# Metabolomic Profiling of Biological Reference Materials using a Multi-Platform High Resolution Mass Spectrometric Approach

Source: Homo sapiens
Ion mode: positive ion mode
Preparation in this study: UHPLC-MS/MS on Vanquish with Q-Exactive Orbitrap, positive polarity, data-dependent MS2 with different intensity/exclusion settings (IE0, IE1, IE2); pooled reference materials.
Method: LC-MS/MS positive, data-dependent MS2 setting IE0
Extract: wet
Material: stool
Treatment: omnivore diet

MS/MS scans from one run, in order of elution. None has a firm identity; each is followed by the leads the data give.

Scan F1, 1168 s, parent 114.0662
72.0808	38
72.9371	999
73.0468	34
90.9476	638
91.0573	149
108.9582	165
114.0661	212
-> Ion formula probably C4H8N3O+. The call may need more than this one scan. Much of the strong signal is not assigned to this ion.

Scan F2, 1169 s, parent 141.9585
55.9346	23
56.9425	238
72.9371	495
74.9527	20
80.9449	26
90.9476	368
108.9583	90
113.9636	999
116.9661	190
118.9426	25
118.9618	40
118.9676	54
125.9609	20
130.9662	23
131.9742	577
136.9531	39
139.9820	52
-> Reads as inorganic or metal-containing ion. (p = 0.80)

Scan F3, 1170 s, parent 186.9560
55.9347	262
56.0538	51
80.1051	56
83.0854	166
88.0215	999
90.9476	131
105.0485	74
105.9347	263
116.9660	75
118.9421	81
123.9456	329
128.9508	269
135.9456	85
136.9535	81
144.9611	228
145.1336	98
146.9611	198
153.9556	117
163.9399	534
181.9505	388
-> Reads as inorganic or metal-containing ion. (p = 0.80)

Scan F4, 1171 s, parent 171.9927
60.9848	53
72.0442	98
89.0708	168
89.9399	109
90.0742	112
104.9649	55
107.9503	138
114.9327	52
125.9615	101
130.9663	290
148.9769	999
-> Reads as inorganic or metal-containing ion. (p = 0.80)

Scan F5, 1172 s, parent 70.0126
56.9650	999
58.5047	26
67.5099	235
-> Reads as inorganic or metal-containing ion. This scan alone may not settle the call. (p = 0.78)

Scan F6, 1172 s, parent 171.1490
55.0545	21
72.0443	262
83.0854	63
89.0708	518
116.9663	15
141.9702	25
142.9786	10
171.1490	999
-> C9H19N2O+; most likely C9H18N2O as [M+H]+. No structure assigned. (p = 0.90).
Annotated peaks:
m/z 72.0443 C3H6NO+ (C6H13N lost)
m/z 83.0854 C6H11+ (C3H8N2O lost)
m/z 89.0708 C3H9N2O+ (C6H10 lost)
m/z 171.1490 C9H19N2O+ precursor
Possible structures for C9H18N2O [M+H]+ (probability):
3-Cyclohexyl-1,1-dimethylurea, CN(C)C(=O)NC1CCCCC1 (28%)
not listed (72%)

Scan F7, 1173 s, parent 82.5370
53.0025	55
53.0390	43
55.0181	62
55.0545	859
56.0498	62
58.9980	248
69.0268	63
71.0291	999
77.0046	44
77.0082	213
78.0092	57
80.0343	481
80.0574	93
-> Unknown.

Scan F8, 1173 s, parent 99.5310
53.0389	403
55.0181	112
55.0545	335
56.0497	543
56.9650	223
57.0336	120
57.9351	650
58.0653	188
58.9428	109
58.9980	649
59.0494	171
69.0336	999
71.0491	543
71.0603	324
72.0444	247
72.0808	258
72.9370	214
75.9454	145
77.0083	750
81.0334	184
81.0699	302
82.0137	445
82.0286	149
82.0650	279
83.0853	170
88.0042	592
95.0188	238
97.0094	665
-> Unassigned.

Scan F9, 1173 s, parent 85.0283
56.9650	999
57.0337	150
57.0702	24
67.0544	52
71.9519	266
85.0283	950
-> C4H5O2+; most likely C4H4O2 as [M+H]+. No structure assigned.

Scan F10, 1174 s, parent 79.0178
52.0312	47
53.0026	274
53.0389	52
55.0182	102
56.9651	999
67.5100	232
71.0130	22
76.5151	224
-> Composition C5H3O+; not identified further. Possibly formed in the source. Much of the strong signal is not assigned to this ion.

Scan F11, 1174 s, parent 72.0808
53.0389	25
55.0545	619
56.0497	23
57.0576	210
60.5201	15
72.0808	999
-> C4H10N+; most likely C4H9N as [M+H]+. No structure assigned. (p = 0.92).
Annotated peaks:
m/z 55.0545 C4H7+ (NH3 lost)
m/z 72.0808 C4H10N+ precursor
Possible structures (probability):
Pyrrolidine, C1CCNC1 as [M+H]+ (12%)
1-amino-2-methylpropan-2-ol, CC(C)(O)CN as [M+H-H2O]+ (5%)
not listed (83%)

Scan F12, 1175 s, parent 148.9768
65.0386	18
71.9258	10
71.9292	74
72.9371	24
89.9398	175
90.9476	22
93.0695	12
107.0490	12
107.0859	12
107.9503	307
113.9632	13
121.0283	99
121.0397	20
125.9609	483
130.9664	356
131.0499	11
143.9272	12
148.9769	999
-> Reads as inorganic or metal-containing ion. (p = 0.80)

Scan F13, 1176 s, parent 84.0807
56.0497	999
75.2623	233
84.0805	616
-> C5H10N+; most likely C5H9N as [M+H]+. No structure assigned. This scan alone may not settle the call. (p = 0.82).
Annotated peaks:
m/z 56.0497 C3H6N+ (C2H4 lost)
m/z 84.0805 C5H10N+ precursor

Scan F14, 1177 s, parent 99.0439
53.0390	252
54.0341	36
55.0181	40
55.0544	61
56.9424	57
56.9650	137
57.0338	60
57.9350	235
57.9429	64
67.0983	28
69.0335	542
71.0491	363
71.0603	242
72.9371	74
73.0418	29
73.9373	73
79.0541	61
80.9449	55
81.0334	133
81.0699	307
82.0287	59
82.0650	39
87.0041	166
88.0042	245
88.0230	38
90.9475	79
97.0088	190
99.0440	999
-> Composition C5H7O2+; not identified further.

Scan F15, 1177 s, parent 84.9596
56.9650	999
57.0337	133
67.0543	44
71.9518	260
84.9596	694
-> Losses from the precursor: CO to 56.9650.

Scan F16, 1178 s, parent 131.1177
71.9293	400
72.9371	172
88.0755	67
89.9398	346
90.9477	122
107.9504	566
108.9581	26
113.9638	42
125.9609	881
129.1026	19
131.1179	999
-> Composition C6H15N2O+; not identified further. Much of the strong signal is not assigned to this ion.

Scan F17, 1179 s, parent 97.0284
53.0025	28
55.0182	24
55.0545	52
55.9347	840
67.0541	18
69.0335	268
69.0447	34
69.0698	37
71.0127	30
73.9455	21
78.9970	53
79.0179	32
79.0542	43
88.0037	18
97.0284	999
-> Ion formula probably C5H5O2+.

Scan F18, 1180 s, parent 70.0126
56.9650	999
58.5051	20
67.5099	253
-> Reads as inorganic or metal-containing ion. This scan alone may not settle the call. (p = 0.78)

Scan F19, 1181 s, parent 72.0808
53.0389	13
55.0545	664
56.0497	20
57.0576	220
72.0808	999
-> Composition C4H10N+; not identified further. (p = 1.00).
Annotated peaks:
m/z 55.0545 C4H7+ (NH3 lost)
m/z 72.0808 C4H10N+ precursor
